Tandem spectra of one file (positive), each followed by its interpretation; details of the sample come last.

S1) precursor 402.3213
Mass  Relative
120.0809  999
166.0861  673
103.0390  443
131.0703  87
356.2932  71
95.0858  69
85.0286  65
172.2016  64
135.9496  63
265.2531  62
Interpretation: Ranked ion formulas (unconfirmed): C22H44NO5+ 0.86. Under C22H44NO5+: assigned ions: 265.2531 C18H33O+, 166.0861 C9H12NO2+, 131.0703 C6H11O3+, 120.0809 C8H10N+, 103.0390 C4H7O3+, 95.0858 C7H11+, 85.0286 C4H5O2+. Observed at 8.2 min.

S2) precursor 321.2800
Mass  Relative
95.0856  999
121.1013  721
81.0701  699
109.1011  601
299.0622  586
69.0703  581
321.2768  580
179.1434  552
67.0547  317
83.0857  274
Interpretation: Tentatively the lipid FA 20:2;O methyl ester (C21H38O3, [M+H-H2O]+). Observed at 8.3 min.
Peaks:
  67.0547: C5H7+
  69.0703: C5H9+
  81.0701: C6H9+
  83.0857: C6H11+
  95.0856: C7H11+
  109.1011: C8H13+
  121.1013: C9H13+
  179.1434: C12H19O+ (loss of C9H18O)
  321.2768: C21H37O2+ (precursor)

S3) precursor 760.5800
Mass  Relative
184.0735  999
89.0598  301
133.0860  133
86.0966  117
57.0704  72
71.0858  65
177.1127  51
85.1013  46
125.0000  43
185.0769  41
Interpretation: Small ions: 133.0860 C6H13O3+, 89.0598 C4H9O2+, 86.0966 C5H12N+, 71.0858 C5H11+, 57.0704 C4H9+. Possible markers: 89.0598 (polyethylene glycol unit). Observed at 8.4 min.

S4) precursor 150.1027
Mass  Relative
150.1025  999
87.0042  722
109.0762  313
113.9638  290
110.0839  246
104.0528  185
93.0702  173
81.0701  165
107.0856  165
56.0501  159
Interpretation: Ion formula probably C8H12N3+. Observed at 8.6 min.

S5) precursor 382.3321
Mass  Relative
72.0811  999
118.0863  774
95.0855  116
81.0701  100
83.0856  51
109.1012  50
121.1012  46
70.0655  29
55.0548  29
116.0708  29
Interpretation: Tentatively the lipid FA 18:1 amide of valine (C23H43NO3, [M+H]+). Observed at 8.6 min.
Peaks:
  72.0811: C4H10N+
  81.0701: C6H9+
  83.0856: C6H11+
  95.0855: C7H11+
  109.1012: C8H13+
  118.0863: C5H12NO2+
  121.1012: C9H13+

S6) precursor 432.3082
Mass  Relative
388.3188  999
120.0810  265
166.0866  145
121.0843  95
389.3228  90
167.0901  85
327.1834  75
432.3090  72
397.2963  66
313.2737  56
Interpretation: C24H43NNaO4+; most likely C24H43NO4 as [M+Na]+. No structure assigned. This ion alone may not settle the call. Observed at 8.7 min.
Peaks:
  120.0810: C8H10N+
  166.0866: C9H12NO2+
  313.2737: C19H37O3+ (loss of C5H6NNaO)
  388.3188: C23H43NNaO2+ (loss of CO2)
  432.3090: C24H43NNaO4+ (precursor)

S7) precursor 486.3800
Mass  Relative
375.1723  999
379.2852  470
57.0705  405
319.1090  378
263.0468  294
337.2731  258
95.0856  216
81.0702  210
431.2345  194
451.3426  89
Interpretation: Small ions: 95.0856 C7H11+, 81.0702 C6H9+, 57.0705 C4H9+. Observed at 8.7 min.

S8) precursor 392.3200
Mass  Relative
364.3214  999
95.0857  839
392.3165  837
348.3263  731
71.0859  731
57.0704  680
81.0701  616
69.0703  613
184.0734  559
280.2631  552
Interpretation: Small ions: 95.0857 C7H11+, 81.0701 C6H9+, 71.0859 C5H11+, 69.0703 C5H9+, 57.0704 C4H9+. Observed at 8.7 min.

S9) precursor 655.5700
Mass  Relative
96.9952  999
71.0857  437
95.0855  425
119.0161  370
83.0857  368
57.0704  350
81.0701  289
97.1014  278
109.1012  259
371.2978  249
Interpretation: Ion formula probably C40H79O4S+. Observed at 8.9 min.
Peaks:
  57.0704: C4H9+
  71.0857: C5H11+
  81.0701: C6H9+
  83.0857: C6H11+
  95.0855: C7H11+
  96.9952: CH5O3S+
  97.1014: C7H13+
  109.1012: C8H13+
  119.0161: C4H7O2S+
  371.2978: C22H43O2S+
Candidates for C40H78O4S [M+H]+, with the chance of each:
  0.22 2-(2-octadecanoyloxyethylsulfanyl)ethyl octadecanoate, CCCCCCCCCCCCCCCCCC(=O)OCCSCCOC(=O)CCCCCCCCCCCCCCCCC
  0.78 not listed

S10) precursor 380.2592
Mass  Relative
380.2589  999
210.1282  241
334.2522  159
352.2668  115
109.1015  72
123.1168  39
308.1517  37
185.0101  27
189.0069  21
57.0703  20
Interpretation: Ion formula probably C25H34NO2+. Observed at 9.1 min.
Peaks:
  57.0703: C4H9+
  109.1015: C8H13+
  123.1168: C9H15+
  210.1282: C15H16N+ (loss of C10H18O2)
  334.2522: C24H32N+ (loss of CH2O2)
  380.2589: C25H34NO2+ (precursor)

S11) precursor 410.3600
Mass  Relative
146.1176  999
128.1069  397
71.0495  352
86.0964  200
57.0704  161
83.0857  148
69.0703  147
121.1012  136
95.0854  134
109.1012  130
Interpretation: Small ions: 146.1176 C7H16NO2+, 128.1069 C7H14NO+, 121.1012 C9H13+, 109.1012 C8H13+, 95.0854 C7H11+, 86.0964 C5H12N+, 83.0857 C6H11+, 71.0495 C4H7O+, 69.0703 C5H9+, 57.0704 C4H9+. Possible markers: 86.0964 (leucine or isoleucine immonium). Observed at 9.2 min.

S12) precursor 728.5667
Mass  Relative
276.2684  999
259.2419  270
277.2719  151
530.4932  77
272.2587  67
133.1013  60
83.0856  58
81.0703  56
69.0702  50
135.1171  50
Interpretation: Likely the lipid HexCer 35:2;O3 (C41H77NO9, [M+H]+). Observed at 9.5 min.
Peaks:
  69.0702: C5H9+
  81.0703: C6H9+
  83.0856: C6H11+
  133.1013: C10H13+
  135.1171: C10H15+
  259.2419: C19H31+
  272.2587: C16H34NO2+
  276.2684: C19H34N+
  530.4932: C35H64NO2+ (loss of C6H14O7)

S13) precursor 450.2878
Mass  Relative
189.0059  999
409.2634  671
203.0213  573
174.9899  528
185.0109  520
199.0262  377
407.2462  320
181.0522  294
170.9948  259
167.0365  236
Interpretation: Ranked ion formulas (unconfirmed): C22H44NO6S+ 0.13. Observed at 9.8 min.

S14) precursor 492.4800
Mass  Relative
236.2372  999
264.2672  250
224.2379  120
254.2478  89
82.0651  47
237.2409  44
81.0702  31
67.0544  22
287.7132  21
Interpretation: Tentatively the lipid Cer 32:1;O2 (C32H63NO3, [M+H-H2O]+). Observed at 10.1 min.
Peaks:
  82.0651: C5H8N+
  224.2379: C15H30N+
  236.2372: C16H30N+
  254.2478: C16H32NO+

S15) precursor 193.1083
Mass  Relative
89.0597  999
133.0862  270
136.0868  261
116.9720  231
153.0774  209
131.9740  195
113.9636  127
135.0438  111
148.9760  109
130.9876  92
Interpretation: Ion formula probably C9H13N4O+. This ion alone may not settle the call. Observed at 10.1 min.

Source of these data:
Organism or sample type: Escherichia coli
MS platform: Q Exactive
Preparation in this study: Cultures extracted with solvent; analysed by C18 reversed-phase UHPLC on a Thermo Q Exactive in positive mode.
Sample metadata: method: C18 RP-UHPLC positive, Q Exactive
Study: cheese cultures - Jan 2018
Keywords: cheese, bacteria, fungi, untargeted
